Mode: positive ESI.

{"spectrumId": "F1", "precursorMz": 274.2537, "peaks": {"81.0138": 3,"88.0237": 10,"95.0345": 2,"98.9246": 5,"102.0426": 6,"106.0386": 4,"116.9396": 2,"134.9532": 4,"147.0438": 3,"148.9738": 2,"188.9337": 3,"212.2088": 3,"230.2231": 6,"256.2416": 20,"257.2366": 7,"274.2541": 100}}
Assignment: Losses from the precursor: H2O to 256.2416. No confident formula. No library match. Elutes at 261 s.

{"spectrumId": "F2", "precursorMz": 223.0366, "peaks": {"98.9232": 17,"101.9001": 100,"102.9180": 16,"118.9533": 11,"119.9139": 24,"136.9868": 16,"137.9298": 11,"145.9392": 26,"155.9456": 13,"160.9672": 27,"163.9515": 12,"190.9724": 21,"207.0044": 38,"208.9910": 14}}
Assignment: Reads as inorganic or metal-containing ion. Elutes at 243 s.

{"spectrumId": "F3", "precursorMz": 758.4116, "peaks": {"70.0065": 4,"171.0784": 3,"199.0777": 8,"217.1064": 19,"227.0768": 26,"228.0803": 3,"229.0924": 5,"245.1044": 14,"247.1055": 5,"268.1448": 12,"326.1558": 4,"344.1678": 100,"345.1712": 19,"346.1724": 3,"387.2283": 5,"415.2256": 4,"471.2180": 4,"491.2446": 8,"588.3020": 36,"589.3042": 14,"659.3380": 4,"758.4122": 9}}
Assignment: Tentative formulas, best first: C39H61NNaO12+, score 0.09. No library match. Elutes at 189 s.

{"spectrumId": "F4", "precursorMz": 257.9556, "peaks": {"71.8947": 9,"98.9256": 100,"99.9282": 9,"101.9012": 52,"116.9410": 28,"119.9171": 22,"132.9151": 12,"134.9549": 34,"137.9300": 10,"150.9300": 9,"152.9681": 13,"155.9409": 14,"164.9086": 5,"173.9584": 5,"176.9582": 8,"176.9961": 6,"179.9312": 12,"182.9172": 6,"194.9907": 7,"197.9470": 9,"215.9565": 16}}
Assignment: Reads as inorganic or metal-containing ion. Elutes at 248 s.

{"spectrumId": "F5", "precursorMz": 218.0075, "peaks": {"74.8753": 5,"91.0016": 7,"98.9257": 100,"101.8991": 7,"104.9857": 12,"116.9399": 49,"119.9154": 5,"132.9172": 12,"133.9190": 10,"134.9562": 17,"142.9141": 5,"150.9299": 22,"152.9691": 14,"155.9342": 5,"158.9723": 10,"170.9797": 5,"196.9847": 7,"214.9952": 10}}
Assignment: Reads as inorganic or metal-containing ion. Elutes at 211 s.

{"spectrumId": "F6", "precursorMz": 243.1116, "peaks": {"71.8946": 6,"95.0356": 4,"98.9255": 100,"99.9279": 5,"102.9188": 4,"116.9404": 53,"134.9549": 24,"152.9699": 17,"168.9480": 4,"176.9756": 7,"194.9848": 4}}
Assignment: Reads as inorganic or metal-containing ion. Elutes at 293 s.

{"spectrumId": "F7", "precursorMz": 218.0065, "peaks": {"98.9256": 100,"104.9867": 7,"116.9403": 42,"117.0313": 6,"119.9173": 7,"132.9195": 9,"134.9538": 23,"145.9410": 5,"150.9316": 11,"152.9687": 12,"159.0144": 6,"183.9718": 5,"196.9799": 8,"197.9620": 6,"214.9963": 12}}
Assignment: Reads as inorganic or metal-containing ion. This scan alone may not settle the call. Elutes at 237 s.

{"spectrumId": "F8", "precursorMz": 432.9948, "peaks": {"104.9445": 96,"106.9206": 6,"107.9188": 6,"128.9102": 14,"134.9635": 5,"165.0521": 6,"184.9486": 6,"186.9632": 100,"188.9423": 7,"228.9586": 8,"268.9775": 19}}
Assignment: Reads as inorganic or metal-containing ion. Elutes at 341 s.

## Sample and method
Instrument: impact HD
Study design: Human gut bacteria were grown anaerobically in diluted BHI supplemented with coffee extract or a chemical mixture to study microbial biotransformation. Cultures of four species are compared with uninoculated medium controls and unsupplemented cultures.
Medium: diluted BHI
Run type: medium control
Treatment: coffee extract
Setting: anaerobic
Extract: 50% methanol-water
Time: 48 h
Data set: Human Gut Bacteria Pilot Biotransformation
